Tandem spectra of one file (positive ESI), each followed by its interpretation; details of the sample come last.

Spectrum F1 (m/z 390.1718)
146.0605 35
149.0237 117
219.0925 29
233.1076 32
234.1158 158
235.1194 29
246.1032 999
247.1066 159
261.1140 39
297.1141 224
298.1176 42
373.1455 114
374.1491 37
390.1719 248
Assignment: Best ion formula, uncertain: C25H20N5+. Eluted at 10.6 min.
Peaks: m/z 390.1719 C25H20N5+ precursor; m/z 373.1455 C25H17N4+ (NH3 lost); m/z 297.1141 C19H13N4+ (C6H7N lost); m/z 246.1032 C16H12N3+; m/z 234.1158 C16H14N2+•

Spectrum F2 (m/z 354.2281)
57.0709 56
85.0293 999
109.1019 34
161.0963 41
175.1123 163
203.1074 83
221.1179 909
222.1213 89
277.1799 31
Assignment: Best ion formula, uncertain: C19H32NO5+. This spectrum alone may not be enough to confirm it. Eluted at 10.7 min.
Peaks: m/z 221.1179 C13H17O3+; m/z 175.1123 C12H15O+; m/z 161.0963 C11H13O+; m/z 85.0293 C4H5O2+; m/z 57.0709 C4H9+

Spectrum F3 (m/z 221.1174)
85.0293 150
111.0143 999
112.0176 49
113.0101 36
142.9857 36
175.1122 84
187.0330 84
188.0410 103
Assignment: C13H17O3+; most likely C13H16O3 as [M+H]+. No structure assigned. Eluted at 10.7 min.

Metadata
Species: Homo sapiens
Instrument: Q Exactive
Material: cultured cells
Title: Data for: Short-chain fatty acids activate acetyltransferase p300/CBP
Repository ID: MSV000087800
